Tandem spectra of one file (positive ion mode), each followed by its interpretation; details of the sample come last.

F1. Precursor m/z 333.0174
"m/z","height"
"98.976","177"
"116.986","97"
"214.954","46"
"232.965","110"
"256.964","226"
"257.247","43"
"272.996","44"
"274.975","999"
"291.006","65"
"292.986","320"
Likely inorganic or metal-containing ion. Estimated probability 0.65. Observed at 5.7 min.

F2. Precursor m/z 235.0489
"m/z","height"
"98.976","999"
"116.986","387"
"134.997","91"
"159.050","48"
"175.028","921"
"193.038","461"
Neutral losses: C2H2O to 193.038, C2H4O2 to 175.028. Observed at 5.7 min.

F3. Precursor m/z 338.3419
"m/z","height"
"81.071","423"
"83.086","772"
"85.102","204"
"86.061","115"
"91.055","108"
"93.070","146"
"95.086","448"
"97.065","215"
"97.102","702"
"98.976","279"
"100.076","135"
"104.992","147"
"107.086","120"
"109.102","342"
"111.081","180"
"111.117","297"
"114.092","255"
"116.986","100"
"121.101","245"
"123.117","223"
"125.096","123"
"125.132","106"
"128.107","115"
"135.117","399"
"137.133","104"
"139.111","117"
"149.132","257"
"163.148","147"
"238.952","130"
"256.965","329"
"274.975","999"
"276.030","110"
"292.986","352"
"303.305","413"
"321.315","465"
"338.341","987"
Ion formula C22H44NO+; adduct and structure open. Class: Fatty Acyls. Estimated probability 1.00. Observed at 5.7 min.
Fragment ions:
- 81.071: C6H9+
- 83.086: C6H11+
- 85.102: C6H13+
- 86.061: C4H8NO+
- 91.055: C7H7+
- 93.070: C7H9+
- 95.086: C7H11+
- 97.065: C6H9O+
- 97.102: C7H13+
- 100.076: C5H10NO+
- 107.086: C8H11+
- 109.102: C8H13+
- 111.081: C7H11O+
- 111.117: C8H15+
- 114.092: C6H12NO+
- 121.101: C9H13+
- 123.117: C9H15+
- 125.096: C8H13O+
- 125.132: C9H17+
- 128.107: C7H14NO+
- 135.117: C10H15+
- 137.133: C10H17+
- 139.111: C9H15O+
- 149.132: C11H17+
- 163.148: C12H19+
- 303.305: C22H39+ loss of H2O + NH3
- 321.315: C22H41O+ loss of NH3
- 338.341: C22H44NO+ (precursor)

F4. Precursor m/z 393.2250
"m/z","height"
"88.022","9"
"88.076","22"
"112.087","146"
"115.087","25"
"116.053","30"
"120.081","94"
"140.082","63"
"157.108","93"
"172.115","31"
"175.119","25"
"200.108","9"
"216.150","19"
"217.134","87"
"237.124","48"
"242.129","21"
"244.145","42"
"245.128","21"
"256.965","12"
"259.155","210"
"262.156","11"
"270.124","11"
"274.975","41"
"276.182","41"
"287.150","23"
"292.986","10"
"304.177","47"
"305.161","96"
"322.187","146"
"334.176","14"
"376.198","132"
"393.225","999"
[M+H]+ of C18H28N6O4; probably CC(NC(=O)C(Cc1ccccc1)NC(=O)C(N)CCCN=C(N)N)C(=O)O or a near isomer. Estimated probability 0.72. Observed at 5.8 min.
Structure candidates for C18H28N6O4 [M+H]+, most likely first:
- CC(NC(=O)C(Cc1ccccc1)NC(=O)C(N)CCCN=C(N)N)C(=O)O, p=72%
- other, p=28%
Fragment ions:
- 88.076: C4H10NO+
- 112.087: C5H10N3+
- 115.087: C5H11N2O+
- 120.081: C8H10N+
- 140.082: C6H10N3O+
- 157.108: C6H13N4O+
- 175.119: C6H15N4O2+
- 200.108: C13H14NO+
- 216.150: C13H18N3+
- 217.134: C13H17N2O+
- 237.124: C12H17N2O3+
- 242.129: C14H16N3O+
- 244.145: C14H18N3O+
- 259.155: C14H19N4O+
- 262.156: C14H20N3O2+
- 270.124: C15H16N3O2+
- 276.182: C14H22N5O+
- 304.177: C15H22N5O2+ loss of C3H7NO2
- 305.161: C15H21N4O3+ loss of C3H8N2O
- 322.187: C15H24N5O3+ loss of C3H5NO
- 334.176: C17H24N3O4+ loss of CH5N3
- 376.198: C18H26N5O4+ loss of NH3
- 393.225: C18H29N6O4+ (precursor)

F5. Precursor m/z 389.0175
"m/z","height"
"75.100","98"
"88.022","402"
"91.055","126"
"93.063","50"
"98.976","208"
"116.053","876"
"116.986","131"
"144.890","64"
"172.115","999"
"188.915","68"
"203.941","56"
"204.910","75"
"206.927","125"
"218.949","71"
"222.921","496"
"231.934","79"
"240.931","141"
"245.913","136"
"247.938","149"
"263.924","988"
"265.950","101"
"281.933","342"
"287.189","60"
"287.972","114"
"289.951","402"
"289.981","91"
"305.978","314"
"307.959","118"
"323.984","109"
Likely inorganic or metal-containing ion. Estimated probability 0.65. Observed at 5.8 min.

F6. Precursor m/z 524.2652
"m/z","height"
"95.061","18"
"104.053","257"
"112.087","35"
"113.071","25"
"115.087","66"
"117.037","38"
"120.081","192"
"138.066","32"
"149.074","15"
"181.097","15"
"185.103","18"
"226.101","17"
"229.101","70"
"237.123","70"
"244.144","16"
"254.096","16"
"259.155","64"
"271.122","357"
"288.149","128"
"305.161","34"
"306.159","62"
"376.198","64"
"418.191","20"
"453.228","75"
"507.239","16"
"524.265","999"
Tentatively Met-Arg-Phe-Ala acetate salt, CSCCC(N)C(=O)NC(CCCN=C(N)N)C(=O)NC(Cc1ccccc1)C(=O)NC(C)C(=O)O or a related isomer (C23H37N7O5S, [M+H]+). Class: Polypeptides. Estimated probability 0.52. Observed at 5.6 min.
Structure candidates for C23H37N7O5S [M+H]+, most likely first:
- Met-Arg-Phe-Ala acetate salt, CSCCC(N)C(=O)NC(CCCN=C(N)N)C(=O)NC(Cc1ccccc1)C(=O)NC(C)C(=O)O, p=24%
- other, p=76%
Fragment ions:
- 95.061: C5H7N2+
- 104.053: C4H10NS+
- 112.087: C5H10N3+
- 113.071: C5H9N2O+
- 115.087: C5H11N2O+
- 117.037: C5H9OS+
- 120.081: C8H10N+
- 138.066: C6H8N3O+
- 149.074: C5H13N2OS+
- 181.097: C9H13N2O2+
- 226.101: C10H16N3OS+
- 229.101: C10H17N2O2S+
- 237.123: C12H17N2O3+
- 244.144: C14H18N3O+
- 254.096: C11H16N3O2S+
- 271.122: C11H19N4O2S+
- 288.149: C11H22N5O2S+
- 305.161: C15H21N4O3+
- 306.159: C11H24N5O3S+
- 376.198: C18H26N5O4+
- 418.191: C20H28N5O3S+
- 453.228: C20H33N6O4S+ loss of C3H5NO
- 507.239: C23H35N6O5S+ loss of NH3
- 524.265: C23H38N7O5S+ (precursor)

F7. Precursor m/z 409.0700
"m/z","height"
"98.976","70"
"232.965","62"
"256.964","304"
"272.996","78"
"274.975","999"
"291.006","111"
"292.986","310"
Likely inorganic or metal-containing ion. Estimated probability 0.65. Observed at 5.7 min.

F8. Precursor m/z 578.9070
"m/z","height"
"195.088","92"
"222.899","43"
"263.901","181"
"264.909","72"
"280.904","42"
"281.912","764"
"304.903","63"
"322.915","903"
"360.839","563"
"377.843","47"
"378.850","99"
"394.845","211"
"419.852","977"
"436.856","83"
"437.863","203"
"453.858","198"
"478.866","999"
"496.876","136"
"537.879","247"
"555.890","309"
Likely inorganic or metal-containing ion. Estimated probability 0.80. Observed at 5.7 min.

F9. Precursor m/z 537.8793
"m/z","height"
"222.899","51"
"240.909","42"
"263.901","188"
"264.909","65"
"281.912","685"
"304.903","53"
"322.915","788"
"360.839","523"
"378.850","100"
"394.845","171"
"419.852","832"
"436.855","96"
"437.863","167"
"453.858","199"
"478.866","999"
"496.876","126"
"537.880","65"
Likely inorganic or metal-containing ion. Estimated probability 0.80. Observed at 5.7 min.

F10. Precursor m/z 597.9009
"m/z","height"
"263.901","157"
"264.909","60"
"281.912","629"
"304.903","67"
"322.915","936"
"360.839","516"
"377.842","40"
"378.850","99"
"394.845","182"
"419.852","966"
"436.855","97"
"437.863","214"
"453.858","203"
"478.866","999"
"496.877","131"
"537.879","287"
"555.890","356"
Likely inorganic or metal-containing ion. Estimated probability 0.65. Observed at 5.7 min.

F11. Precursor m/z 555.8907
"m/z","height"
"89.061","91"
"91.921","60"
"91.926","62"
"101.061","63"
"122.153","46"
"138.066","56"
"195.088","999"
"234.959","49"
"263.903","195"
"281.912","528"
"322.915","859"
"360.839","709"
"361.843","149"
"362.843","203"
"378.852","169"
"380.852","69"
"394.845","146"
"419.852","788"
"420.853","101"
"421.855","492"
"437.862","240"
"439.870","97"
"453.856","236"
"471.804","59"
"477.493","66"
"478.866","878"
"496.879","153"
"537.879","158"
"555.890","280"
Likely inorganic or metal-containing ion. Estimated probability 0.65. Observed at 5.7 min.

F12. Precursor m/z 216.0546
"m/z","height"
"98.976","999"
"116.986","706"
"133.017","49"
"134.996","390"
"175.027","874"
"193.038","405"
Reads as calcium adduct ion (CaC7H14NO4+). Estimated probability 0.90. Observed at 5.8 min.

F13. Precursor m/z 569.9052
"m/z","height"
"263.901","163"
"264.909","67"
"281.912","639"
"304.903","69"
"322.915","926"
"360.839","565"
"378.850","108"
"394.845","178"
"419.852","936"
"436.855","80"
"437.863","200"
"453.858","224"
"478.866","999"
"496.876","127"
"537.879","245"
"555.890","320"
Likely inorganic or metal-containing ion. Estimated probability 0.65. Observed at 5.7 min.

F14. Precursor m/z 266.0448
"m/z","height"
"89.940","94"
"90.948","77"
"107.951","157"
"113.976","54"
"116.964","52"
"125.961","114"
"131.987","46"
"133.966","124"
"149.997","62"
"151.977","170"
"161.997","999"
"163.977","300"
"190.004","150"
Likely inorganic or metal-containing ion. Estimated probability 0.80. Observed at 5.7 min.

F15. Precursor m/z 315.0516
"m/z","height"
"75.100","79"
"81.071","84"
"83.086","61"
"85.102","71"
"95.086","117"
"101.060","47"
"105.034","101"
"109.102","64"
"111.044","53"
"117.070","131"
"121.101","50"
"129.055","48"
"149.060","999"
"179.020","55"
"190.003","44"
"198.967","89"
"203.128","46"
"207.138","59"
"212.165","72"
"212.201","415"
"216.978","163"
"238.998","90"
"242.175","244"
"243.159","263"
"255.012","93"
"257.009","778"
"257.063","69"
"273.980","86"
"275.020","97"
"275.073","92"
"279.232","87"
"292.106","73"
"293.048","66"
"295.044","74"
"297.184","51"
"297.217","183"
By mass alone: 121.101 C9H13+, 117.070 C9H9+, 111.044 C6H7O2+, 109.102 C8H13+, 95.086 C7H11+, 85.102 C6H13+, 83.086 C6H11+, 81.071 C6H9+. Observed at 5.7 min.

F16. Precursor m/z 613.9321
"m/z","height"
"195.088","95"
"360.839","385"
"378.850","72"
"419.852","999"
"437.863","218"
Likely inorganic or metal-containing ion. Estimated probability 0.65. Observed at 5.7 min.

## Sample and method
Acquired on: Q-Exactive
Run type: pooled QC
Project: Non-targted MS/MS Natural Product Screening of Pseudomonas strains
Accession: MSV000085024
